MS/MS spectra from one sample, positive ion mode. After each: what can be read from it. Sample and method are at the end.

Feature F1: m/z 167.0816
84.960:83.8 102.970:8.2 121.076:16.0[C7H9N2+ (loss of CH2O2)] 125.986:5.2 149.071:100.0[C8H9N2O+ (loss of H2O)] 167.082:72.4[C8H11N2O2+ (precursor)]
Best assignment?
Ion formula probably C8H11N2O2+. Elutes at 94 s.

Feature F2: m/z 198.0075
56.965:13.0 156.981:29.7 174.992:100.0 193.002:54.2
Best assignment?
Likely calcium adduct ion: CaC6H8NO4+. Elutes at 94 s.

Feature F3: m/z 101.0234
55.018:54.8[C3H3O+ (loss of CH2O2)] 73.028:100.0[C3H5O2+ (loss of CO)] 101.023:18.7[C4H5O3+ (precursor)]
Annotation?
Composition C4H5O3+; not identified further. Elutes at 95 s.
Candidates, with the chance of each: Succinic acid, O=C(O)CCC(=O)O as [M+H-H2O]+ (0.30) | Succinic anhydride, O=C1CCC(=O)O1 as [M+H]+ (0.06) | other (0.64)

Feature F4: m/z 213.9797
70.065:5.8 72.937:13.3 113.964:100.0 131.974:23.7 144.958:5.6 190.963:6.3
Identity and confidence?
Reads as inorganic or metal-containing ion. Elutes at 95 s.

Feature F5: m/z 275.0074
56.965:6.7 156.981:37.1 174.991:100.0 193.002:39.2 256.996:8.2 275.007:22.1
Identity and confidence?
Reads as metal adduct ion. Elutes at 95 s.

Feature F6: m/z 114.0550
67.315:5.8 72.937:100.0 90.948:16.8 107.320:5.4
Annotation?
Ion formula probably C5H8NO2+. This scan alone may not settle the call. Much of the strong signal is not assigned to this ion. Elutes at 96 s.

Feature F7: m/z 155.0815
72.937:6.1 100.076:18.2[C5H10NO+ (loss of C2HNO)] 109.076:56.2[C6H9N2+ (loss of CH2O2)] 113.964:17.2 128.071:100.0[C6H10NO2+ (loss of HCN)] 137.071:6.4[C7H9N2O+ (loss of H2O)]
155.082:16.4[C7H11N2O2+ (precursor)]
What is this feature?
[M+H]+ of C7H10N2O2; best candidate, uncertain: 1-(cyanomethyl)pyrrolidine-2-carboxylic acid, N#CCN1CCCC1C(=O)O. Class: Carboxylic acids and derivatives. Elutes at 99 s.
Candidates for C7H10N2O2 [M+H]+, with the chance of each: 1-(cyanomethyl)pyrrolidine-2-carboxylic acid, N#CCN1CCCC1C(=O)O (0.69) | other (0.31)

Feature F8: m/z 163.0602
80.074:5.1 80.945:24.9 85.028:29.6[C4H5O2+ (loss of C2H6O3)] 98.956:6.8 99.044:32.8[C5H7O2+ (loss of CH2O2 + H2O)] 103.039:78.1[C4H7O3+ (loss of C2H4O2)]
109.029:5.0[C6H5O2+ (loss of 3 H2O)] 116.966:13.0 122.029:4.8 122.907:5.1 127.039:45.4[C6H7O3+ (loss of 2 H2O)] 139.982:100.0
What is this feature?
Composition C6H11O5+; not identified further. Elutes at 100 s.

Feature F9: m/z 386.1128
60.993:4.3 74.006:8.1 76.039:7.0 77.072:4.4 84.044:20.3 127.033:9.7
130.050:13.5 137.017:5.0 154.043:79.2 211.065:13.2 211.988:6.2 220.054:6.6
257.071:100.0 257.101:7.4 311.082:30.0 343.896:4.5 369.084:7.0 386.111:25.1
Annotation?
Neutral losses: C2H5NO2 to 311.082, C5H7NO3 to 257.071. Fragments with one fitting formula: 130.050 C5H8NO3+, 84.044 C4H6NO+, 76.039 C2H6NO2+. Often a marker: 84.044 (glutamate or glutamine fragment); isomers are possible. No formula scored well. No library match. Elutes at 101 s.

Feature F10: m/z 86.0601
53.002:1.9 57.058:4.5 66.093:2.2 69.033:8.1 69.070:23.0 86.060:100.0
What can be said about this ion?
C4H8NO+; most likely C4H7NO as [M+H]+. No structure assigned. Elutes at 101 s.

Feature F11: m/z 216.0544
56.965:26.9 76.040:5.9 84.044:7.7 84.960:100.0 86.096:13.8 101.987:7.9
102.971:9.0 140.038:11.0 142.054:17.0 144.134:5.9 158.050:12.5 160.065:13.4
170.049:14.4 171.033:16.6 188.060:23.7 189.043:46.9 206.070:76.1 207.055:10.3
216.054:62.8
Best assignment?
Likely calcium adduct ion: CaC7H14NO4+. Elutes at 103 s.

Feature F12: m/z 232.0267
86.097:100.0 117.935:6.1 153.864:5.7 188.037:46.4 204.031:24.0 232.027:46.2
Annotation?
Neutral losses: CO to 204.031, CO2 to 188.037. No formula scored well. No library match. Elutes at 104 s.

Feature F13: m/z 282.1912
71.015:6.2 86.096:56.6[C5H12N+] 132.102:100.0[C6H14NO2+] 136.062:15.5 176.864:5.3
Best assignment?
Ion formula probably C12H28NO6+. Elutes at 106 s.

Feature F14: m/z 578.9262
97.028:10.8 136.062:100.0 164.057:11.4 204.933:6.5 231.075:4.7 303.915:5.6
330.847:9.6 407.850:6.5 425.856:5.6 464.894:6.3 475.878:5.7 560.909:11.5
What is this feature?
Fragments with one fitting formula: 164.057 C6H6N5O+, 136.062 C5H6N5+, 97.028 C5H5O2+. Often a marker: 136.062 (protonated adenine); isomers are possible. No formula scored well. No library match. Elutes at 108 s.

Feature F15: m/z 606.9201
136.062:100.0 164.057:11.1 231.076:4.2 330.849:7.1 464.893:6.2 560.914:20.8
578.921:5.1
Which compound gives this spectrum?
Neutral losses: CH2O2 to 560.914. Fragments with one fitting formula: 164.057 C6H6N5O+, 136.062 C5H6N5+. Often a marker: 136.062 (protonated adenine); isomers are possible. No formula scored well. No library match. Elutes at 122 s.

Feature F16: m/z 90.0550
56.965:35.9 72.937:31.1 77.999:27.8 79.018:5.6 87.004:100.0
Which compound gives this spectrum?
Composition C3H8NO2+; not identified further. Much of the strong signal is not assigned to this ion. Elutes at 130 s.

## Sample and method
Acquired on: Q Exactive HF
Preparation in this study: Untargeted LC-MS on Q Exactive HF with data-dependent acquisition, reversed-phase and HILIC, positive mode.
Sample: run type: pooled QC; method: reversed-phase LC, positive mode, DDA
Title: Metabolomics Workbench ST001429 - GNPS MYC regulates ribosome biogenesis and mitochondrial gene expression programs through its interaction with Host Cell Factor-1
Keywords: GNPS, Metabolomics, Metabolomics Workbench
